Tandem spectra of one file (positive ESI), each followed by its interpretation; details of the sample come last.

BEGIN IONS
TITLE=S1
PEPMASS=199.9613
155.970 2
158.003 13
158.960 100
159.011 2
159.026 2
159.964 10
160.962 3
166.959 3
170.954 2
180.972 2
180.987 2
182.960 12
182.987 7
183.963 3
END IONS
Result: Reads as inorganic or metal-containing ion. Retention 0.3 min.

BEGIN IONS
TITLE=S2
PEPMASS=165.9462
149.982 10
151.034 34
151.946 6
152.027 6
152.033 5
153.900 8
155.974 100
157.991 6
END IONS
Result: Reads as inorganic or metal-containing ion. This scan alone may not settle the call. Retention 0.3 min.

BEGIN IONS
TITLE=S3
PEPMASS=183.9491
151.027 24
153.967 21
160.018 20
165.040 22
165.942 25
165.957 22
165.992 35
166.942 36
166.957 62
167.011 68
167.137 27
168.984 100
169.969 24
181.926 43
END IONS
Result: Reads as inorganic or metal-containing ion. This scan alone may not settle the call. Retention 0.3 min.

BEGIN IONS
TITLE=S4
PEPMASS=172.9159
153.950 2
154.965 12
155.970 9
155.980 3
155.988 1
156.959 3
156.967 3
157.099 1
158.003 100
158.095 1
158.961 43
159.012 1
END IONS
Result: Reads as inorganic or metal-containing ion. Retention 0.3 min.

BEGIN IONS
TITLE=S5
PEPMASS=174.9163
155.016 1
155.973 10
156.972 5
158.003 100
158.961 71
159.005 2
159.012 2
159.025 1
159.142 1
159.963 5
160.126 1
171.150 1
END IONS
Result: Reads as inorganic or metal-containing ion. This scan alone may not settle the call. Retention 0.3 min.

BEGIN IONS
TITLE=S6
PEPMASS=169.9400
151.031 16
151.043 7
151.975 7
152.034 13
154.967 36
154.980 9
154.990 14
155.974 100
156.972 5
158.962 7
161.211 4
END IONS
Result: Reads as inorganic or metal-containing ion. Retention 0.3 min.

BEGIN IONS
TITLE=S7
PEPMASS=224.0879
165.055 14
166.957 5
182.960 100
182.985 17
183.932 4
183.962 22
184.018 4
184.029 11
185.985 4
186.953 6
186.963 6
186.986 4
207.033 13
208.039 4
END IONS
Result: Reads as inorganic or metal-containing ion. This scan alone may not settle the call. Retention 0.4 min.

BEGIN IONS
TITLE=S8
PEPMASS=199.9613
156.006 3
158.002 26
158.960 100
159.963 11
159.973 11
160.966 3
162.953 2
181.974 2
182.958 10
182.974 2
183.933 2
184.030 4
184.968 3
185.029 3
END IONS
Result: Reads as inorganic or metal-containing ion. Retention 0.4 min.

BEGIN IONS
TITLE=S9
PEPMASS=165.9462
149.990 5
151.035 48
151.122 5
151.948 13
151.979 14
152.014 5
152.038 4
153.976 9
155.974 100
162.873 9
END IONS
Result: Reads as inorganic or metal-containing ion. Retention 0.4 min.

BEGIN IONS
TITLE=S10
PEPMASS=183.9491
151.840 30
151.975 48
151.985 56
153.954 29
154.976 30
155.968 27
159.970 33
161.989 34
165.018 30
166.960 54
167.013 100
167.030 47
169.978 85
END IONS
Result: Reads as inorganic or metal-containing ion. Retention 0.4 min.

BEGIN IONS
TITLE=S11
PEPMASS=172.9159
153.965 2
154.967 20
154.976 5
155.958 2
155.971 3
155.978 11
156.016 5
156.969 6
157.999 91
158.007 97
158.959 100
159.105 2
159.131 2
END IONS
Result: Reads as inorganic or metal-containing ion. This scan alone may not settle the call. Retention 0.4 min.

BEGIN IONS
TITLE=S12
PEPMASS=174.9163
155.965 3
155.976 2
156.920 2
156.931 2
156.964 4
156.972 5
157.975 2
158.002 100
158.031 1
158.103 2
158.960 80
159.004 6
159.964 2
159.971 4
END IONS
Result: Reads as inorganic or metal-containing ion. This scan alone may not settle the call. Retention 0.4 min.

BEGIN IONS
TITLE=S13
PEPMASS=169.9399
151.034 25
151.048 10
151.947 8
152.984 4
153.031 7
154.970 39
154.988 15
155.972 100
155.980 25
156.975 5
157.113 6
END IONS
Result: Reads as inorganic or metal-containing ion. Retention 0.4 min.

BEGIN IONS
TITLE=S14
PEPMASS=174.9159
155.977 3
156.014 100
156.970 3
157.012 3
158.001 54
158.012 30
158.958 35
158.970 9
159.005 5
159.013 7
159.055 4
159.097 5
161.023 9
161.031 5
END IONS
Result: Reads as inorganic or metal-containing ion. This scan alone may not settle the call. Retention 0.4 min.

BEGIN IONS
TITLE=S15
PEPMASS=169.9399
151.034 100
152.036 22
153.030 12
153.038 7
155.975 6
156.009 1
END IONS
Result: Reads as inorganic or metal-containing ion. This scan alone may not settle the call. Retention 0.4 min.

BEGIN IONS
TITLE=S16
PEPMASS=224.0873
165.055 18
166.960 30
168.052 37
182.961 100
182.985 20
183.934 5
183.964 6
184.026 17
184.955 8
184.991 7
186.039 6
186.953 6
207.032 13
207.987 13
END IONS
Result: Reads as inorganic or metal-containing ion. This scan alone may not settle the call. Retention 0.4 min.

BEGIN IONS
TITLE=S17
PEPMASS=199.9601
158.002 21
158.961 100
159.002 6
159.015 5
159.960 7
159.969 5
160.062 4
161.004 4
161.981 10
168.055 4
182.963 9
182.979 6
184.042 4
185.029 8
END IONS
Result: Reads as inorganic or metal-containing ion. Retention 0.4 min.

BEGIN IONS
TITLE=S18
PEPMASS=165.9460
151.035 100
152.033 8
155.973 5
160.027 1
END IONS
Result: Reads as inorganic or metal-containing ion. This scan alone may not settle the call. Retention 0.4 min.

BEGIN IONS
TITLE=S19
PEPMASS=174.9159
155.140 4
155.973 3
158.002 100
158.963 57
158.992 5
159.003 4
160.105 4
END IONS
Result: Reads as inorganic or metal-containing ion. This scan alone may not settle the call. Retention 0.4 min.

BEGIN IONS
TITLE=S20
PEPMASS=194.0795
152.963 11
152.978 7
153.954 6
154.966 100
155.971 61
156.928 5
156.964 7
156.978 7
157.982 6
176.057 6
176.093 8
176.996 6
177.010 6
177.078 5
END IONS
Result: Reads as inorganic or metal-containing ion. Retention 0.6 min.

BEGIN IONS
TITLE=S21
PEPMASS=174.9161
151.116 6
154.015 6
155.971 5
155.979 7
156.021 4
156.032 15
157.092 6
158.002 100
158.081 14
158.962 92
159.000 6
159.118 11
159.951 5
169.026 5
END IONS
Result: Reads as inorganic or metal-containing ion. This scan alone may not settle the call. Retention 0.6 min.

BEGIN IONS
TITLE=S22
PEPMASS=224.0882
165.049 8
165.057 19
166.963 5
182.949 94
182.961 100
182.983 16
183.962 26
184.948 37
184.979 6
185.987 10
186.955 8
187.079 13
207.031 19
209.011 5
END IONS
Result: Reads as inorganic or metal-containing ion. This scan alone may not settle the call. Retention 0.6 min.

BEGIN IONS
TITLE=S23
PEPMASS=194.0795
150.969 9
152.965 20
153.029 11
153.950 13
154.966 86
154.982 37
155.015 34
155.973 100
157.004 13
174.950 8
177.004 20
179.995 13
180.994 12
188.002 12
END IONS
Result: Reads as inorganic or metal-containing ion. Retention 0.6 min.

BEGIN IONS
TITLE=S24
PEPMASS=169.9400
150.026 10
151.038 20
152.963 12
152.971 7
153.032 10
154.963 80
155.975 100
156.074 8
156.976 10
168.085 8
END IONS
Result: Reads as inorganic or metal-containing ion. Retention 0.6 min.

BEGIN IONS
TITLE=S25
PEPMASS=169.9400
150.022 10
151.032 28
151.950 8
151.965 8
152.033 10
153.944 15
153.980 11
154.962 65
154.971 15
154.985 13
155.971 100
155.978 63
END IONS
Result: Reads as inorganic or metal-containing ion. This scan alone may not settle the call. Retention 0.7 min.

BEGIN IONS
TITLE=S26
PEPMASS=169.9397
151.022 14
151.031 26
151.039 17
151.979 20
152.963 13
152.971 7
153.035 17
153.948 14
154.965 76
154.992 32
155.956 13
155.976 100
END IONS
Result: Reads as inorganic or metal-containing ion. Retention 0.7 min.

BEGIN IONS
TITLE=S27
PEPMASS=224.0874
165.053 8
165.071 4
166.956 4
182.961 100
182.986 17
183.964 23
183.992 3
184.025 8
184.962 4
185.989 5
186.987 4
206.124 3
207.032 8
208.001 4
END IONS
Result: Reads as inorganic or metal-containing ion. This scan alone may not settle the call. Retention 0.7 min.

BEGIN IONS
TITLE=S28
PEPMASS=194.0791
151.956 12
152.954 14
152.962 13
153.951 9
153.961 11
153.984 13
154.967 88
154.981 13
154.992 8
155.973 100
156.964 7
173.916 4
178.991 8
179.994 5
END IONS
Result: Reads as inorganic or metal-containing ion. Retention 0.7 min.

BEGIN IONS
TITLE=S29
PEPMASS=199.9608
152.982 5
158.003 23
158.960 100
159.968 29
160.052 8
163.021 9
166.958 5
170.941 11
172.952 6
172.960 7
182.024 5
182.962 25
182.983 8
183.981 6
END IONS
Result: Reads as inorganic or metal-containing ion. Retention 0.7 min.

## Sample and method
Organism or sample type: Zostera marina
Preparation in this study: Extracts dissolved in MeOH:water 1:1 at 1 mg/mL, 1 uL injected on Acquity UPLC HSS T3 C18 column, water/acetonitrile formic acid gradient, Xevo G2-XS QTOF, DDA MS/MS.
Method: UPLC-QTOF DDA MS/MS, 1 uL injection
Extract: leaf surface, isopropanol dipping
Material: leaf
Study: Zostera 171106 CDWpeak 150-1200mz
